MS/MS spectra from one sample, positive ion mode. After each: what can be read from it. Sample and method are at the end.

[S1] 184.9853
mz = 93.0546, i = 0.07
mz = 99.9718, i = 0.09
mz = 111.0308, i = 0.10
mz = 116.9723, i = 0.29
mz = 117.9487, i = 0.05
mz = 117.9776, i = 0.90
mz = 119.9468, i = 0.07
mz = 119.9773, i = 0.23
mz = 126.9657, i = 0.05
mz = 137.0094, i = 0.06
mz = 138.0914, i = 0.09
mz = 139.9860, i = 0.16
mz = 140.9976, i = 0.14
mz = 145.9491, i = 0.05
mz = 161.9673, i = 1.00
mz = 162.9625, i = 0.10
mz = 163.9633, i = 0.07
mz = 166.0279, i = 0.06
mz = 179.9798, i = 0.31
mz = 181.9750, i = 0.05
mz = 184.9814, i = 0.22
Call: Likely inorganic or metal-containing ion. Estimated probability 0.80. Observed at 12.5 min.

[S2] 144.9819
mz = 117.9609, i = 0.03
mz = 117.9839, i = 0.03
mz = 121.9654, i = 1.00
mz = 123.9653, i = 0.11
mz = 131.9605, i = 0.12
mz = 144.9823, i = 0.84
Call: Likely inorganic or metal-containing ion. Estimated probability 0.80. Observed at 12.5 min.

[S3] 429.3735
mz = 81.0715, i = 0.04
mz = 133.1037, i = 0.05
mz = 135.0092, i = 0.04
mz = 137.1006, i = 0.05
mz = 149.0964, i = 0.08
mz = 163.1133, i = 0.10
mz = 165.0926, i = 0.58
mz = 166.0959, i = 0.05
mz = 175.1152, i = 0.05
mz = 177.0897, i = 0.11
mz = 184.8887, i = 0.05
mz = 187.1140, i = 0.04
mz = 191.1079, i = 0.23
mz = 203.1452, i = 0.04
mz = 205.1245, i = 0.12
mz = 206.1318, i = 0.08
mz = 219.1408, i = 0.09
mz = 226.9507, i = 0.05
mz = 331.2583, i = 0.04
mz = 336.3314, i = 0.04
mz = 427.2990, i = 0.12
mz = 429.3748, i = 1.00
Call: Small ions: 149.0964 C10H13O+. Observed at 12.6 min.

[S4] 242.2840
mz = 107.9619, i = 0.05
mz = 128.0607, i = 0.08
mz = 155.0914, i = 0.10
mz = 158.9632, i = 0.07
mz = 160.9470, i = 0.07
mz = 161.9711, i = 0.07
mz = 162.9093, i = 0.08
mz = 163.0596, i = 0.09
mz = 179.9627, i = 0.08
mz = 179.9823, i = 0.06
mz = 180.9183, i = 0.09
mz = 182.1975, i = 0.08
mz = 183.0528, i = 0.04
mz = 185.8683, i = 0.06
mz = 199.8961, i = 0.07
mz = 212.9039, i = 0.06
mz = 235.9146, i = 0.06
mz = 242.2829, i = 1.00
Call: Tentative composition C16H36N+. Observed at 12.6 min.

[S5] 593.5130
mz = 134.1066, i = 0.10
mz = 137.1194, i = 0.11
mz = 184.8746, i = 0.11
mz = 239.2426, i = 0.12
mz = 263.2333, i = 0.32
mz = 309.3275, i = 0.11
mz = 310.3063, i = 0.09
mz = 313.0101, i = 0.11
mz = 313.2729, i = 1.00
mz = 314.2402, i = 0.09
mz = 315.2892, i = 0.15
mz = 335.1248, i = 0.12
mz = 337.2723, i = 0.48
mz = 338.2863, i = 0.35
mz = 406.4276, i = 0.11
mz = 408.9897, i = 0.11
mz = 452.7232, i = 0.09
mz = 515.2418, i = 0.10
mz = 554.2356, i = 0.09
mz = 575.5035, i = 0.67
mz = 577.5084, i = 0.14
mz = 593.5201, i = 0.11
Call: Ion C37H69O5+, likely [M+H]+ of C37H68O5; structure open. Likely class: Glycerolipids. Estimated probability 0.96. Observed at 12.7 min.
Fragment ions: 313.2729 = C19H37O3+; 315.2892 = C19H39O3+; 337.2723 = C21H37O3+; 575.5035 = C37H67O4+; 593.5201 = C37H69O5+ (precursor)

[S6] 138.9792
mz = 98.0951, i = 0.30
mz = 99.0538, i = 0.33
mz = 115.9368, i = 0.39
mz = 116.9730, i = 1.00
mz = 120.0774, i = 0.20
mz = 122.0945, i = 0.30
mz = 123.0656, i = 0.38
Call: Likely inorganic or metal-containing ion. A better scan would help confirm this. Estimated probability 0.63. Observed at 12.7 min.

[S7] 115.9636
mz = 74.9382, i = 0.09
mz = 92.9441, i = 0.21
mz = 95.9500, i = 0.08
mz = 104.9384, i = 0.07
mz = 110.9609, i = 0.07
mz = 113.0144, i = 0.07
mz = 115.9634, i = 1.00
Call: Likely inorganic or metal-containing ion. Estimated probability 0.80. Observed at 12.8 min.

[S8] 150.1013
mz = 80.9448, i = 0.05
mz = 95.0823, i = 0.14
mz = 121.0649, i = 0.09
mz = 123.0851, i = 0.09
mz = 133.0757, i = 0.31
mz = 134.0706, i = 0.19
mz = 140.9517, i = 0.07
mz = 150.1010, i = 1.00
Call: Mass differences fit NH3 to 133.0757. Small ions: 134.0706 C7H8N3+, 133.0757 C8H9N2+. Observed at 12.8 min.

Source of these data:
Organism: Citrus sinensis
MS platform: maXis 4G
Study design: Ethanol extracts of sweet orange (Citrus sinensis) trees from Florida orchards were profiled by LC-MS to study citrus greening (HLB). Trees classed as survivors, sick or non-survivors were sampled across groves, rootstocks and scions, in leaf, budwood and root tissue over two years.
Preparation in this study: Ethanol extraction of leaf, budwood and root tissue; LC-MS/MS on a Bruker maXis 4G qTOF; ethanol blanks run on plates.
Material: Budwood
Genotype: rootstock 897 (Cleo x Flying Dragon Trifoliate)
Strain: Ruby Red scion
Health: Sick
Setting: orchard grove
Extract: ethanol
Disease rating: 3
Dataset: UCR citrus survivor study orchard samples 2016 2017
